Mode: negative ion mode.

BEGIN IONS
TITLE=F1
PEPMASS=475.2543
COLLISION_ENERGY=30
59.0138 100 C2H3O2-
63.0121 28
82.9366 23
87.0087 27 C3H3O3-
97.0658 26 C6H9O-
99.0452 27 C5H7O2-
END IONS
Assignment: Ion formula C23H39O10-; adduct and structure open. A better scan would help confirm this. Estimated probability 0.94. The spectrum may be mixed. Elutes at 10.8 min.

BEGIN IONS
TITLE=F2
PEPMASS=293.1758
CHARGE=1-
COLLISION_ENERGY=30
103.9920 25
193.1602 100 C13H21O-
205.9656 30
249.1859 52 C16H25O2- (loss of CO2)
293.1771 49 C17H25O4- precursor
END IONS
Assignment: C17H25O4-; most likely C17H26O4 as [M-H]-. No structure assigned. Estimated probability 0.75. Elutes at 10.9 min.

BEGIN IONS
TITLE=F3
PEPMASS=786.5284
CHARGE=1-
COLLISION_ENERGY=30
141.1187 27
265.2184 75
267.2336 34 C17H31O2-
269.2493 31 C17H33O2-
279.2326 100 C18H31O2-
521.8909 27
786.5305 46 C42H77NO10P- precursor
END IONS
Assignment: Ion formula probably C42H77NO10P-. Estimated probability 0.71. Elutes at 10.8 min.

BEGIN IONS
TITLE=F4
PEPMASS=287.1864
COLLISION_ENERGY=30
59.0138 100 C2H3O2-
74.9572 3
87.0088 4 C3H3O3-
95.0502 3
113.0606 4 C6H9O2-
203.9737 14
227.9732 14
228.9809 4
253.1790 3
END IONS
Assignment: Ion formula probably C15H27O5-. Another ion of the same compound would help confirm this. Estimated probability 0.53. The spectrum may be mixed. Elutes at 10.8 min.

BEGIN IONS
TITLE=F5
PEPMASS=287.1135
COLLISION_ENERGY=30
59.0138 100 C2H3O2-
87.0089 7 C3H3O3-
129.0377 5
203.9739 9
227.9733 14
287.1143 11 C13H19O7- precursor
END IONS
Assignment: Ion formula probably C13H19O7-. Estimated probability 0.56. The spectrum may be mixed. Elutes at 10.9 min.

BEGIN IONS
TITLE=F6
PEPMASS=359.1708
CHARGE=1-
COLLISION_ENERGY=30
59.0139 100 C2H3O2-
63.0609 10
87.0091 12 C3H3O3-
154.2015 12
215.9778 11
230.9875 11
299.1543 11
END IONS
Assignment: Ion formula probably C17H27O8-. Estimated probability 0.68. Elutes at 10.9 min.

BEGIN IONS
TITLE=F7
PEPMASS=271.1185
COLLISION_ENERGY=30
59.0140 50 C2H3O2-
87.0090 40 C3H3O3-
139.0759 28 C8H11O2-
162.9513 27
227.1300 35
271.1196 100 C13H19O6- precursor
END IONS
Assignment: Ion formula probably C13H19O6-. Estimated probability 0.87. The spectrum may be mixed. Elutes at 10.9 min.
Ranked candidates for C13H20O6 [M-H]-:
- 14% Asperitaconic acid B, C=C(C(=O)O)C(CCCCCCOC(C)=O)C(=O)O
- 6% 6-Acetoxy-piliformic-acid, CC(=O)OCCCCCC=C(C(=O)O)C(C)C(=O)O
- 80% none of these

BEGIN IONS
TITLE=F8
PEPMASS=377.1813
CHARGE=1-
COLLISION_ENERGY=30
57.0346 37 C3H5O-
59.0137 100 C2H3O2-
72.9833 39
87.0392 36
END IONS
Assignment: Ion formula probably C17H29O9-. Estimated probability 0.68. The spectrum may be mixed. Elutes at 10.8 min.

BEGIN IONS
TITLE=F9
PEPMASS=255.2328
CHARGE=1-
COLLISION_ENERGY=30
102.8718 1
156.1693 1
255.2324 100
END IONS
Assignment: Ion formula probably C16H31O2-. A better scan would help confirm this. Elutes at 10.9 min.

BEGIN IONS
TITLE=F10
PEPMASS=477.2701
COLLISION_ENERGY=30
57.0345 22 C3H5O-
57.0608 16
59.0138 100 C2H3O2-
60.0149 13
97.0658 27 C6H9O-
168.2179 18
230.2818 15
END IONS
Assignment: Ion formula probably C23H41O10-. Another ion of the same compound would help confirm this. Estimated probability 0.65. The spectrum may be mixed. Elutes at 10.8 min.

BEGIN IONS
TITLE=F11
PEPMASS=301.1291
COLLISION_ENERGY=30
57.0347 16 C3H5O-
59.0138 100 C2H3O2-
64.9880 16 HO4-
77.0050 17
86.1106 18
87.0089 27 C3H3O3-
301.1281 24 C14H21O7- precursor
END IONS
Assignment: Ion formula C14H21O7-; adduct and structure open. A better scan would help confirm this. Estimated probability 0.96. The spectrum may be mixed. Elutes at 10.9 min.

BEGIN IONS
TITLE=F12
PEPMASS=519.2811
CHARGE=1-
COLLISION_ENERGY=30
57.0347 37 C3H5O-
59.0140 100 C2H3O2-
97.0660 36 C6H9O-
113.0601 34 C6H9O2-
197.1517 35
END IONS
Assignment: Ion formula probably C25H43O11-. A better scan would help confirm this. Estimated probability 0.81. Elutes at 10.9 min.

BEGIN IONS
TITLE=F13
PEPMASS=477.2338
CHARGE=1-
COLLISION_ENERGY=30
59.0139 100 C2H3O2-
97.0660 26 C6H9O-
99.0454 21 C5H7O2-
113.0613 19 C6H9O2-
385.0051 18
END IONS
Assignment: Ion formula probably C22H37O11-. Estimated probability 0.68. The spectrum may be mixed. Elutes at 10.9 min.

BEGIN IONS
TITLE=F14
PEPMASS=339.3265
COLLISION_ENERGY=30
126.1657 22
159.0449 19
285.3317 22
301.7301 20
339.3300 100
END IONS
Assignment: Ion formula probably C22H43O2-. A better scan would help confirm this. The spectrum may be mixed. Elutes at 10.8 min.

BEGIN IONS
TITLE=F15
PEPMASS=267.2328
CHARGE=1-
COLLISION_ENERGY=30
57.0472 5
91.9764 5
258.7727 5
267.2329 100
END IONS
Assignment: Ion formula C17H31O2-; adduct and structure open. Possibly formed in the source. Elutes at 10.9 min.

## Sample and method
Organism: Caenorhabditis elegans
Acquired on: Thermo Orbitrap ID-X Tribrid
Preparation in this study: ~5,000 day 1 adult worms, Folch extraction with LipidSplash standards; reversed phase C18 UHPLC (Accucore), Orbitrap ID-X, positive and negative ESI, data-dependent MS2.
Time: day 1 adult
Medium: NGM plates with OP50, 51 mM NaCl
Material: whole worms (day 1 adults)
Method: negative mode lipidomics, C18
Genotype: wild type
Study: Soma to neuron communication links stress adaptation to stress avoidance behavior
